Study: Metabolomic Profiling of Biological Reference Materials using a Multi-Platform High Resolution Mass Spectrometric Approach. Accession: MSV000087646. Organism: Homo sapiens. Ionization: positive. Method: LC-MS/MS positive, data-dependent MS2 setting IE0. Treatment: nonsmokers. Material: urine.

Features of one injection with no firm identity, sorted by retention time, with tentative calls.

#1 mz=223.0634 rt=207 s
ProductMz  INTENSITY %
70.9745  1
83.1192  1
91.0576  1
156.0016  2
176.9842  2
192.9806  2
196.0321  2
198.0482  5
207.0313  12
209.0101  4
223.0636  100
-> Likely siloxane background ion.

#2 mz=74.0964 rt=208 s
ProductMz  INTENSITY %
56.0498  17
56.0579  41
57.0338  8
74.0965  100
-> Ion formula probably C4H12N+.

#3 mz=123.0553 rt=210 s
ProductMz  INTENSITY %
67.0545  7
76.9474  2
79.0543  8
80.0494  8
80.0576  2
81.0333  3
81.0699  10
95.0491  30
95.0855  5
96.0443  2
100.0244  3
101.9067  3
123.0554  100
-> The ion is C6H7N2O+.

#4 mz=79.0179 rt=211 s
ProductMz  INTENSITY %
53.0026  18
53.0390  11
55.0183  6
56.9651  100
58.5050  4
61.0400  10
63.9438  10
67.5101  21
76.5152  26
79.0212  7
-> The ion is C5H3O+. May be an in-source fragment. Some main peaks are unassigned, so the spectrum may be mixed.

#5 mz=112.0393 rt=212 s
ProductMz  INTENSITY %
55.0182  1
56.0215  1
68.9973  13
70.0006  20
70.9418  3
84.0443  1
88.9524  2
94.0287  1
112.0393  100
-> Ion formula probably C5H6NO2+.

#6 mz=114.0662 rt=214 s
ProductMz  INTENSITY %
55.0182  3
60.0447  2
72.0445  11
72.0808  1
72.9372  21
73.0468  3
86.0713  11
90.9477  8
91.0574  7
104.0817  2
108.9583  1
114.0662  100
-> The ion is C4H8N3O+. A better scan would help confirm this.

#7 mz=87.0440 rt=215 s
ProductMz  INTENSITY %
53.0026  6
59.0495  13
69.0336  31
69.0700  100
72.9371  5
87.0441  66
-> The ion is C4H7O2+. A better scan would help confirm this.

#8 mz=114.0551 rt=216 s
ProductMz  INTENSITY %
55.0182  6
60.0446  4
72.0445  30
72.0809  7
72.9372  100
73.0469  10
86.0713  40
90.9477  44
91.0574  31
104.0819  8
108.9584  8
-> Ion formula probably C5H8NO2+. May be an in-source fragment.

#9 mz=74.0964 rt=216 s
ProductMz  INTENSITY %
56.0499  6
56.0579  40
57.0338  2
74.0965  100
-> The ion is C4H12N+.

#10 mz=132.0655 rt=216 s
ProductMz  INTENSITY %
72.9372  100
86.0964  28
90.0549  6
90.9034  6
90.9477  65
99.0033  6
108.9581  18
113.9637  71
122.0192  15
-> Ion formula probably C5H10NO3+. Some main peaks are unassigned, so the spectrum may be mixed.

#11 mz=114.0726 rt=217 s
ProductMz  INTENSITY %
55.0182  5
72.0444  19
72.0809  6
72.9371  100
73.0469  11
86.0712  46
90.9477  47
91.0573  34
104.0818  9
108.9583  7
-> Formula: undetermined. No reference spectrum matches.

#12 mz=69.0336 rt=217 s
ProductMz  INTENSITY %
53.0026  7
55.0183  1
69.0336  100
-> Ion formula probably C4H5O+. May be an in-source fragment.
Peaks:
69.0336 C4H5O+ precursor
55.0183 C3H3O+ loss of CH2
53.0026 C3HO+ loss of CH4

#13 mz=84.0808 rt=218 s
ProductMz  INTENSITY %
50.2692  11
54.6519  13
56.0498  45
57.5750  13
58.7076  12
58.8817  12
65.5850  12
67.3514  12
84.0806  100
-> The ion is C5H10N+. A better scan would help confirm this.

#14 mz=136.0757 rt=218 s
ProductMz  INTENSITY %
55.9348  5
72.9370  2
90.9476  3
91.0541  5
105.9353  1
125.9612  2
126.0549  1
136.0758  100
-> Ion formula probably C8H10NO+.

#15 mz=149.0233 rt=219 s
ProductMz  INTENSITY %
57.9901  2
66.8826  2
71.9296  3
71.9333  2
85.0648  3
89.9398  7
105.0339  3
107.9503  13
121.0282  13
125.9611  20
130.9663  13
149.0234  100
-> Likely inorganic or metal-containing ion.

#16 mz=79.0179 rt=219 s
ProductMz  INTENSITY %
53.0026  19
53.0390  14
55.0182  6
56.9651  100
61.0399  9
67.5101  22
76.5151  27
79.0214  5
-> The ion is C5H3O+. May be an in-source fragment. Some main peaks are unassigned, so the spectrum may be mixed.

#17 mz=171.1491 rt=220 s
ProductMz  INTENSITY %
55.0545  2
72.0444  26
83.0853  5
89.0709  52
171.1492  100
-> Ion C9H19N2O+, likely [M+H]+ of C9H18N2O; structure open.
Peaks:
171.1492 C9H19N2O+ precursor
89.0709 C3H9N2O+ loss of C6H10
83.0853 C6H11+ loss of C3H8N2O
72.0444 C3H6NO+ loss of C6H13N
55.0545 C4H7+
Chance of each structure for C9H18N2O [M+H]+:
3-Cyclohexyl-1,1-dimethylurea, CN(C)C(=O)NC1CCCCC1 (0.28)
other (0.72)

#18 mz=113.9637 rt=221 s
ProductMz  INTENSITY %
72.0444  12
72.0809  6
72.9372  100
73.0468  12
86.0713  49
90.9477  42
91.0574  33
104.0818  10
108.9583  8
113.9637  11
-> Probably not a sample metabolite as such: iron adduct ion, FeC2H4NO+. A better scan would help confirm this.

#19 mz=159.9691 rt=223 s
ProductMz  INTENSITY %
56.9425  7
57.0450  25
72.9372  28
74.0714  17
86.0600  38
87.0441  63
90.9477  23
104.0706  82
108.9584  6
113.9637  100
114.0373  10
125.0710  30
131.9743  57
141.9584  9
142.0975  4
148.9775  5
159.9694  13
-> Likely inorganic or metal-containing ion. A better scan would help confirm this.

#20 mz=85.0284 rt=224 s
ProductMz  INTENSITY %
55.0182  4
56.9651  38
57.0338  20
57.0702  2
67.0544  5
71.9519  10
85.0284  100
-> Ion C4H5O2+, likely [M+H]+ of C4H4O2; structure open.

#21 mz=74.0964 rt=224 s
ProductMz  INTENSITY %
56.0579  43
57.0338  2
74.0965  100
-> The ion is C4H12N+.

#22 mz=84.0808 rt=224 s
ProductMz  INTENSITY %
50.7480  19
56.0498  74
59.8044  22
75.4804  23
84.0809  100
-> The ion is C5H10N+. A better scan would help confirm this.
Peaks:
84.0809 C5H10N+ precursor
56.0498 C3H6N+ loss of C2H4

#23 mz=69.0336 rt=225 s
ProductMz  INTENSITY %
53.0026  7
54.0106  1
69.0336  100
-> Ion formula probably C4H5O+. A better scan would help confirm this.
Peaks:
69.0336 C4H5O+ precursor
53.0026 C3HO+ loss of CH4
Chance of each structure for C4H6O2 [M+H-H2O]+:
Crotonic acid, CC=CC(=O)O (0.09)
Methacrylic acid, C=C(C)C(=O)O (0.05)
other (0.86)

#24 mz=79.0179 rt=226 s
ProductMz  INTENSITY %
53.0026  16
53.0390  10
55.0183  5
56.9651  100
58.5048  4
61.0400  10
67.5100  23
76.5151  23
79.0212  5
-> The ion is C5H3O+. This ion alone may not settle the call. Some main peaks are unassigned, so the spectrum may be mixed.

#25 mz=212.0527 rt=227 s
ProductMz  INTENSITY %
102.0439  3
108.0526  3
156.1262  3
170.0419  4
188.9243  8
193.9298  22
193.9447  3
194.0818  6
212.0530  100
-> Ion formula probably C7H11NNaO5+. A better scan would help confirm this.
